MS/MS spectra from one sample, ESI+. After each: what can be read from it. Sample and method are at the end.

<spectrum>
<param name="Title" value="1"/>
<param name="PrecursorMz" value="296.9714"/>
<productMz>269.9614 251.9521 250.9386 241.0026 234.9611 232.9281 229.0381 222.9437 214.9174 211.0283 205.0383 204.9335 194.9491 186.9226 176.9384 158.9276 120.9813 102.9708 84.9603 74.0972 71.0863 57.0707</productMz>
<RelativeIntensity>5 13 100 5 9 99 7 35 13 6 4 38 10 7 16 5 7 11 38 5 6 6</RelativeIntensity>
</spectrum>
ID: Reads as inorganic or metal-containing ion. Retention time: 156 s.

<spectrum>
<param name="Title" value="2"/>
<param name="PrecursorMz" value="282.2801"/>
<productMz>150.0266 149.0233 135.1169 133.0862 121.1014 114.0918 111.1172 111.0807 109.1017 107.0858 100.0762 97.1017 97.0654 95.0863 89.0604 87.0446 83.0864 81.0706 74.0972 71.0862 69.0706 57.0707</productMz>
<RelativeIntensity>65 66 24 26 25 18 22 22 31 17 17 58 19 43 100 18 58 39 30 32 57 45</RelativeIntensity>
<label>"" "" "C10H15+" "" "C9H13+" "C6H12NO+" "C8H15+" "C7H11O+" "C8H13+" "C8H11+" "C5H10NO+" "C7H13+" "C6H9O+" "C7H11+" "" "" "C6H11+" "C6H9+" "C4H12N+" "C5H11+" "C5H9+" "C4H9+"</label>
</spectrum>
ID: Composition C18H36NO+; not identified further. Likely class: Fatty Acyls. Retention time: 93 s.

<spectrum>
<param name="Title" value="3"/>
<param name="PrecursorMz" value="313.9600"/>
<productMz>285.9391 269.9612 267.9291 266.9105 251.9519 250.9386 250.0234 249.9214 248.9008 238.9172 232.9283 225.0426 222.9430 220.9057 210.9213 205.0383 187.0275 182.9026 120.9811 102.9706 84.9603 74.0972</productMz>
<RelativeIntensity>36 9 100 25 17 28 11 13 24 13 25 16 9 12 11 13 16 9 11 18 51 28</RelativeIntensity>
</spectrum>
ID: Reads as inorganic or metal-containing ion. Retention time: 157 s.

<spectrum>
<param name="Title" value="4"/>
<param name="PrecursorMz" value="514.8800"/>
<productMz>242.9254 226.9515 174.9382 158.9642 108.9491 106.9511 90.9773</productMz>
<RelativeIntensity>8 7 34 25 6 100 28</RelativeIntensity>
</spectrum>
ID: Reads as inorganic or metal-containing ion. Retention time: 169 s.

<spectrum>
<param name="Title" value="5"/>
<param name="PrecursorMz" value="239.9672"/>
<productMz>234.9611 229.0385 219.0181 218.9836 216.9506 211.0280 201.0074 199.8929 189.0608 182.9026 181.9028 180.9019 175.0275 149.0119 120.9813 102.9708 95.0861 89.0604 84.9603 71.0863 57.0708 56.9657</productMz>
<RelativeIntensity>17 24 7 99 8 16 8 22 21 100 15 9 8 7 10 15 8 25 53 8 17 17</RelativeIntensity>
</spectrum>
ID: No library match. No confident formula. Retention time: 157 s.

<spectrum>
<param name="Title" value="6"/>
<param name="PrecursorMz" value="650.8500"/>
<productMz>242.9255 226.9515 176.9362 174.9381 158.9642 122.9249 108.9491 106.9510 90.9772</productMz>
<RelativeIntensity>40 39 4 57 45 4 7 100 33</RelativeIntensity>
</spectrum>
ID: Reads as inorganic or metal-containing ion. Retention time: 168 s.

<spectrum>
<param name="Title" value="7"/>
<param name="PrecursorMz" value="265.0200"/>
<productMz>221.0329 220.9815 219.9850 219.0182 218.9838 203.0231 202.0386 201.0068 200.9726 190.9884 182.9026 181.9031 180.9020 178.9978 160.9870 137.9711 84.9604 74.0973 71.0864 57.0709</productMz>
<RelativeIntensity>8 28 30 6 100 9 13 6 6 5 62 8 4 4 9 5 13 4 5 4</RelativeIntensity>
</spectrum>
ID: Reads as inorganic or metal-containing ion. This scan alone may not settle the call. Retention time: 157 s.

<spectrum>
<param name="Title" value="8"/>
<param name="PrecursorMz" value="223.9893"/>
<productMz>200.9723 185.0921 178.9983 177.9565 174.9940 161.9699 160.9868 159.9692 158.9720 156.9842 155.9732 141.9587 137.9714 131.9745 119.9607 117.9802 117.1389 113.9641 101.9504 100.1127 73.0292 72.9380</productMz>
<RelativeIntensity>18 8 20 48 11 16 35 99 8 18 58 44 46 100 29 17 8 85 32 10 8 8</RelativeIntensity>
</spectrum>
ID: Reads as inorganic or metal-containing ion. Retention time: 92 s.

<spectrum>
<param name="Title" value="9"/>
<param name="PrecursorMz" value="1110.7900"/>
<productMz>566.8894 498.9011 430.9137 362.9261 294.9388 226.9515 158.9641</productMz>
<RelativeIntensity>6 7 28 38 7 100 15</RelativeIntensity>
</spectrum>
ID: Probably not a sample metabolite as such: salt cluster ion, C16H12O28F6Na15+. Retention time: 166 s.

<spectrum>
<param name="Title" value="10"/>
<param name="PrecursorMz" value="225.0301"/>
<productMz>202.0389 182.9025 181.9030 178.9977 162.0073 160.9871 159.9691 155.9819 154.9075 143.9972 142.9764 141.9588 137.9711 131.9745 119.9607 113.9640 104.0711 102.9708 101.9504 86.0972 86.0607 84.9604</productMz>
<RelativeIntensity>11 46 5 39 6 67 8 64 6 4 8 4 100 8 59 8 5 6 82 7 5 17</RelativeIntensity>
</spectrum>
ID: Reads as inorganic or metal-containing ion. Retention time: 155 s.

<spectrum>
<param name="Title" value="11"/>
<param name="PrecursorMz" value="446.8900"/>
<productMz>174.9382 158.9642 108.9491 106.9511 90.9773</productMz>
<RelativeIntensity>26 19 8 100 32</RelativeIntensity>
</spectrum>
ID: Reads as inorganic or metal-containing ion. Retention time: 168 s.

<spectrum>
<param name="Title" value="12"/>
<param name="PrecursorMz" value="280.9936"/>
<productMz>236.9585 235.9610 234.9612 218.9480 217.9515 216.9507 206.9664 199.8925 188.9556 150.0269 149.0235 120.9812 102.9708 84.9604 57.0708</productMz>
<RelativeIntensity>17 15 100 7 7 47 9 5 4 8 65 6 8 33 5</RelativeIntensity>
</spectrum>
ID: Reads as inorganic or metal-containing ion. Retention time: 156 s.

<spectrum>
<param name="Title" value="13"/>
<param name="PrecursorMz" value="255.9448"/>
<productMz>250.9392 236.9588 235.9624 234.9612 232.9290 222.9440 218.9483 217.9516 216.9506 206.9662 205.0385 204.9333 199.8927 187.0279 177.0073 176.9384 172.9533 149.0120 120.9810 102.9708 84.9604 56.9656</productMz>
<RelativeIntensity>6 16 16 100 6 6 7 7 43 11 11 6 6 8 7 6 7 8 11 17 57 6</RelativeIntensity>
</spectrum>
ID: Reads as inorganic or metal-containing ion. Retention time: 157 s.

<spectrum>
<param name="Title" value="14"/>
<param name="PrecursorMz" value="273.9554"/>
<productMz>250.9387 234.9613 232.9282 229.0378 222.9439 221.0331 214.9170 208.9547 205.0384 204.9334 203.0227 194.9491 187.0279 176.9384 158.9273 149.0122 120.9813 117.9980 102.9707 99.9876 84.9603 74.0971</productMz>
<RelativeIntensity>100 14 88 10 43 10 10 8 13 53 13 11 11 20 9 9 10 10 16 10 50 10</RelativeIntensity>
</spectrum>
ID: Reads as inorganic or metal-containing ion. Retention time: 157 s.

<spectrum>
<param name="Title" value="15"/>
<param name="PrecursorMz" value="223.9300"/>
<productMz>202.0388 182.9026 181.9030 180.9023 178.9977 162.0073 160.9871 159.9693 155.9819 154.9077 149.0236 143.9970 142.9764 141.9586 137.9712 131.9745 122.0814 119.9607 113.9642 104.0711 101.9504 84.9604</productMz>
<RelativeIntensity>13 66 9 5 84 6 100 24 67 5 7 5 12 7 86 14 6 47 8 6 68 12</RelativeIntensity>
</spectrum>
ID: Reads as inorganic or metal-containing ion. Retention time: 158 s.

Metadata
Species: Theonella swinhoei
Acquired on: Q Exactive
Strain: yellow chemotype
Dataset: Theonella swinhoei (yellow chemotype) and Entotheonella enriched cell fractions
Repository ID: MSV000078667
